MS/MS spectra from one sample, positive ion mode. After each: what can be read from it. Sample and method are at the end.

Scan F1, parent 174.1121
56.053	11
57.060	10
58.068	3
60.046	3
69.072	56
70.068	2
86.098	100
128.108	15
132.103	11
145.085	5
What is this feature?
Best ion formula, uncertain: C8H16NO3+. Another ion of the same compound would help confirm this. Much of the strong signal is not assigned to this ion. Retention time: 7.3 min.

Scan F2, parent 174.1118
56.052	11
57.061	13
58.068	5
60.046	4
69.071	59
86.096	100	C5H12N+ (C3H4O3 lost)
128.105	11
132.100	7
144.077	4
145.083	5
Which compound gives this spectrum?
Best ion formula, uncertain: C8H16NO3+. Another ion of the same compound would help confirm this. Retention time: 7.2 min.

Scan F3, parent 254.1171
127.059	3
128.054	3
154.066	7	C11H8N+ (C5H8O2 lost)
165.065	5
165.073	3
167.078	6
179.072	2
182.096	11	C13H12N+ (C3H4O2 lost)
183.107	4
191.067	3
192.074	8
192.085	4
193.087	25
194.096	51	C14H12N+ (C2H4O2 lost)
208.115	24
209.121	7
238.083	11
254.117	100	precursor
Best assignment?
C16H16NO2+; most likely C16H15NO2 as [M+H]+. No structure assigned. Retention time: 7.3 min.

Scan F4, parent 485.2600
84.046	15
86.098	23
129.065	4
132.102	38	C6H14NO2+
141.065	5
197.129	89	C10H17N2O2+
225.122	10
243.134	100	C11H19N2O4+
Identity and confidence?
Best ion formula, uncertain: C22H37N4O8+. Likely class: Carboxylic acids and derivatives. Retention time: 7.3 min.

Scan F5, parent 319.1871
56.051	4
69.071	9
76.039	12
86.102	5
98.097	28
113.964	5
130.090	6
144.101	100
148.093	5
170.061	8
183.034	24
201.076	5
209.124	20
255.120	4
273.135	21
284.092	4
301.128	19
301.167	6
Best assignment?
Small ions: 98.097 C6H12N+, 76.039 C2H6NO2+, 69.071 C5H9+. No formula scored well. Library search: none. Retention time: 7.3 min.

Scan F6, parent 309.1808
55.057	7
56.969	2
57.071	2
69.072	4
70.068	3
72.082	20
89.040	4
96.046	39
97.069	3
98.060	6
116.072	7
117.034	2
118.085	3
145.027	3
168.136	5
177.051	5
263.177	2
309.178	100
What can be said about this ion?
Small ions: 118.085 C5H12NO2+, 89.040 C7H5+. No formula scored well. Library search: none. Retention time: 7.3 min.

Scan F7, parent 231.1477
55.938	8
56.054	8
69.072	24
77.041	55
81.031	8
86.097	100	C5H12N+ (C9H7NO lost)
91.054	31	C7H7+ (C7H12N2O lost)
93.072	14
103.055	26	C8H7+ (C6H12N2O lost)
111.092	50	C6H11N2+ (C8H8O lost)
118.088	10
121.065	70	C8H9O+ (C6H10N2 lost)
143.074	15
146.054	9
158.102	11
167.080	8
168.084	18
231.151	27	precursor
Best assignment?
C14H19N2O+; most likely C14H18N2O as [M+H]+. No structure assigned. Retention time: 7.3 min.

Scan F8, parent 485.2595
84.046	17
86.098	27
129.066	6	C5H9N2O2+
132.102	52	C6H14NO2+
141.066	6	C6H9N2O2+
197.128	100	C10H17N2O2+
225.124	15	C11H17N2O3+
243.134	82	C11H19N2O4+
What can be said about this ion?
Best ion formula, uncertain: C22H37N4O8+. Likely class: Carboxylic acids and derivatives. Retention time: 7.2 min.

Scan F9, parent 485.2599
84.046	18
86.098	29
129.066	6	C5H9N2O2+
132.102	52	C6H14NO2+
141.066	7	C6H9N2O2+
197.129	100	C10H17N2O2+
225.123	15	C11H17N2O3+
243.133	83	C11H19N2O4+
Annotation?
Best ion formula, uncertain: C22H37N4O8+. Likely class: Carboxylic acids and derivatives. Retention time: 7.2 min.

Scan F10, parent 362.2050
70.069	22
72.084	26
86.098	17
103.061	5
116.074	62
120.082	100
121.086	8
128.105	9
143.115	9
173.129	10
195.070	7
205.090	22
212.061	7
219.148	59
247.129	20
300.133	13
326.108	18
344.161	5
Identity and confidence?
Best ion formula, uncertain: C19H28N3O4+. This scan alone may not settle the call. Retention time: 7.3 min.

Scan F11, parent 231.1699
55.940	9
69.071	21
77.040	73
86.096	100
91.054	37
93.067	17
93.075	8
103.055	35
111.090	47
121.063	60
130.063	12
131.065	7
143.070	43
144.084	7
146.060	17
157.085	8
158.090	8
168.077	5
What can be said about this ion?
Small ions: 86.096 C5H12N+. Possible markers: 86.096 (leucine or isoleucine immonium). No formula scored well. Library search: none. Retention time: 7.3 min.

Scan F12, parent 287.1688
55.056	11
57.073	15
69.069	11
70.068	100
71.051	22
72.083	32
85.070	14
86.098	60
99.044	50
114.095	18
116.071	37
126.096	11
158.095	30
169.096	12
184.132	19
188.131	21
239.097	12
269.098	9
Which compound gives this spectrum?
Small ions: 116.071 C5H10NO2+, 69.069 C5H9+. No formula scored well. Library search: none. Retention time: 7.3 min.

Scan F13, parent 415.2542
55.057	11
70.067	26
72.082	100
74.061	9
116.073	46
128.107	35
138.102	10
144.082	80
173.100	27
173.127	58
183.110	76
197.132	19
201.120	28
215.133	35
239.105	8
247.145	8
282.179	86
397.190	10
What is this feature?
Small ions: 144.082 C10H10N+, 74.061 C3H8NO+. No formula scored well. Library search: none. Retention time: 7.3 min.

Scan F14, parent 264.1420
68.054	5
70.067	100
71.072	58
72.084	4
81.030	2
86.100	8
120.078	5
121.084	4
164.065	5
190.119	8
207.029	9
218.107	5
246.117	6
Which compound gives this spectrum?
Best ion formula, uncertain: C14H19N2O3+. What was isolated is the M+1 isotope of that ion. Retention time: 7.3 min.

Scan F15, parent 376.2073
72.045	13	C3H6NO+
86.097	23	C5H12N+
118.044	13
118.053	23
128.103	4
145.065	7	C10H9O+
168.072	7
175.941	4
226.129	4
231.135	100	C10H19N2O4+ (C6H11NO3 lost)
244.099	6	C14H14NO3+ (C2H16N2O4 lost)
259.128	11	C11H19N2O5+ (C5H11NO2 lost)
266.071	5
312.104	6
330.134	9
330.146	8
358.127	18
360.072	5
Annotation?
Best ion formula, uncertain: C16H30N3O7+. Retention time: 7.3 min.

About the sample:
Source given for the study: vinegar
MS platform: Agilent 5977B,  TripleTOF5600
Material: commercial vinegar
Title: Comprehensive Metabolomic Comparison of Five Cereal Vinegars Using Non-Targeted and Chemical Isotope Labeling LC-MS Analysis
Tags: GC-MS, LC-MS
